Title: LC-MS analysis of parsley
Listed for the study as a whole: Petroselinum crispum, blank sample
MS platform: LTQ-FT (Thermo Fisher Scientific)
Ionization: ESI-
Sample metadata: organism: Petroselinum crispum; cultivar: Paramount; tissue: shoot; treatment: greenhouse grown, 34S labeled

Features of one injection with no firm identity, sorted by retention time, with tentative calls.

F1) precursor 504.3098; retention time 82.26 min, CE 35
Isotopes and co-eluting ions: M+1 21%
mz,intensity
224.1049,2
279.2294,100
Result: Tentative composition C25H47NO7P-. Another ion of the same compound would help confirm this.

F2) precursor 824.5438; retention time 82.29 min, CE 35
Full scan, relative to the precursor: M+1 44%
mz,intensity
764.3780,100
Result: Tentative composition C45H79NO10P-. This scan alone may not settle the call. Some main peaks are unassigned, so the spectrum may be mixed.

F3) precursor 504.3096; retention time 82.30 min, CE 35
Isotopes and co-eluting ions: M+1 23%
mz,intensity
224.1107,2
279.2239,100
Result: Tentative composition C25H47NO7P-. Another ion of the same compound would help confirm this. Estimated probability 0.66.

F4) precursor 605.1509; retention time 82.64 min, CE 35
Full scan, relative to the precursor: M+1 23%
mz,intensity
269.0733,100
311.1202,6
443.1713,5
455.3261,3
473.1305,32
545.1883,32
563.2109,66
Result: Tentative composition C28H29O15-. This scan alone may not settle the call. Some main peaks are unassigned, so the spectrum may be mixed.

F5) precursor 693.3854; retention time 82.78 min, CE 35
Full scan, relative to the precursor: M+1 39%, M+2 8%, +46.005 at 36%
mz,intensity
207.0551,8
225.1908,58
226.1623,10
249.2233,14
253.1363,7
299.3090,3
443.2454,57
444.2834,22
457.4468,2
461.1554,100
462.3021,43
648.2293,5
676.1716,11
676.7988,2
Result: Tentative composition C37H57O12-. This scan alone may not settle the call. Some main peaks are unassigned, so the spectrum may be mixed.

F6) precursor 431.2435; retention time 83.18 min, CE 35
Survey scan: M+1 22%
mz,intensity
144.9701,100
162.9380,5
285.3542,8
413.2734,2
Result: Tentative composition C25H35O6-. This scan alone may not settle the call. Some main peaks are unassigned, so the spectrum may be mixed.

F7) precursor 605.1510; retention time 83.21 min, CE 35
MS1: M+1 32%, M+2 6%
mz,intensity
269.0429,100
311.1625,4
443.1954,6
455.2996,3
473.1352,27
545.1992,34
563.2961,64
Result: Tentative composition C28H29O15-. This scan alone may not settle the call. Some main peaks are unassigned, so the spectrum may be mixed.

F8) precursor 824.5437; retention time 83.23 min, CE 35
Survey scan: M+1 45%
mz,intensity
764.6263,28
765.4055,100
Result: Tentative composition C45H79NO10P-. Some main peaks are unassigned, so the spectrum may be mixed.

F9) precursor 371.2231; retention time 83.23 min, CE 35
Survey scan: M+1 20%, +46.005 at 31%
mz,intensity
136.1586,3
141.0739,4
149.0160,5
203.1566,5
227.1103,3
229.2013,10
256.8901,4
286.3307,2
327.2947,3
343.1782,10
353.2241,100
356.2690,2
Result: Tentative composition C23H31O4-. This scan alone may not settle the call. Some main peaks are unassigned, so the spectrum may be mixed.

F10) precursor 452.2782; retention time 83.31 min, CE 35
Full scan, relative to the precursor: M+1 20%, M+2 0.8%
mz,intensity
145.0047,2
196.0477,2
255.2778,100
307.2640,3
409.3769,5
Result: Tentative composition C21H43NO7P-. This scan alone may not settle the call.

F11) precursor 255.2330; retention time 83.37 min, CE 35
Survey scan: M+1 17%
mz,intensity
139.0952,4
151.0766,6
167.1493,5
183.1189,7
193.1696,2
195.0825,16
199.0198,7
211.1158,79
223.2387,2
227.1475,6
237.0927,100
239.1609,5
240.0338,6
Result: Tentative composition C16H31O2-. Some main peaks are unassigned, so the spectrum may be mixed.

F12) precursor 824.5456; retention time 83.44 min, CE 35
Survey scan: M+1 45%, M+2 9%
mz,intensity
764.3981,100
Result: Tentative composition C45H79NO10P-. This scan alone may not settle the call. Some main peaks are unassigned, so the spectrum may be mixed.

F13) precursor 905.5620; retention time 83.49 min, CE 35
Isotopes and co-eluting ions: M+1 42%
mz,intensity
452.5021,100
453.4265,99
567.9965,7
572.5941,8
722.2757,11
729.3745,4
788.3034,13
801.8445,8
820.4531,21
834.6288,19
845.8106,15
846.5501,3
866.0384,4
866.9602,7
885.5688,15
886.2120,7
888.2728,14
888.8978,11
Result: Tentative composition C42H87N2O14P2-. Another ion of the same compound would help confirm this. Some main peaks are unassigned, so the spectrum may be mixed.

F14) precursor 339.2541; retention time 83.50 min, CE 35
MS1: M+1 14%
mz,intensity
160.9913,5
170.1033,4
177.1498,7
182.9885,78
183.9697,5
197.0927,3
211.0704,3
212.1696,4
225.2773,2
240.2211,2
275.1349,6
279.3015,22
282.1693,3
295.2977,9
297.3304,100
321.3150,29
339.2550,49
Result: Tentative composition C20H35O4-. This scan alone may not settle the call. Some main peaks are unassigned, so the spectrum may be mixed.

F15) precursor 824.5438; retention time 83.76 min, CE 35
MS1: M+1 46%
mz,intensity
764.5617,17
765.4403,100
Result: Tentative composition C45H79NO10P-. This scan alone may not settle the call. Some main peaks are unassigned, so the spectrum may be mixed.

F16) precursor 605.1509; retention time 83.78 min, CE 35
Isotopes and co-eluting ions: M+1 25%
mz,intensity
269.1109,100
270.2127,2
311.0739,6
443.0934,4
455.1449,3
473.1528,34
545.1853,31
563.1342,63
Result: The ion is C28H29O15-. This scan alone may not settle the call. Some main peaks are unassigned, so the spectrum may be mixed.

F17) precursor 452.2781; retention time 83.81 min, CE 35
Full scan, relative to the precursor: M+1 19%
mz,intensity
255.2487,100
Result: Tentative composition C21H43NO7P-. This scan alone may not settle the call. Some main peaks are unassigned, so the spectrum may be mixed.

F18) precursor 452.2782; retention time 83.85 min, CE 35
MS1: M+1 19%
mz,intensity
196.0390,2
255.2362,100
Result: A weak lead: LPE 16:0, C21H44NO7P, [M-H]-. Some main peaks are unassigned, so the spectrum may be mixed.

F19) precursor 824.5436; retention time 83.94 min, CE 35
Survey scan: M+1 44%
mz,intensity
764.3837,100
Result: Tentative composition C45H79NO10P-. This scan alone may not settle the call. Some main peaks are unassigned, so the spectrum may be mixed.

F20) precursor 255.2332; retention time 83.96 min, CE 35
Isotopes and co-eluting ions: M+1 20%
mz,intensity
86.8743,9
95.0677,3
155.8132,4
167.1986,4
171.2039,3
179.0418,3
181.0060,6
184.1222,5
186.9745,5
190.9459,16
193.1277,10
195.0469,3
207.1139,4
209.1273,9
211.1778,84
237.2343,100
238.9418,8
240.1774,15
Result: Tentative composition C16H31O2-. Some main peaks are unassigned, so the spectrum may be mixed.

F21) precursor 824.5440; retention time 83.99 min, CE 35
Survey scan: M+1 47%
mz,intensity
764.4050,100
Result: The ion is C45H79NO10P-. This scan alone may not settle the call. Some main peaks are unassigned, so the spectrum may be mixed.

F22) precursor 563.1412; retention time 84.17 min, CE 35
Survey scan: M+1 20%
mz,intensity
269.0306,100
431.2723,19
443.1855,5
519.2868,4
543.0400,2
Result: Tentative formulas, best first: C26H27O14- 0.67. Top candidate: [M-H]- of C26H28O14.
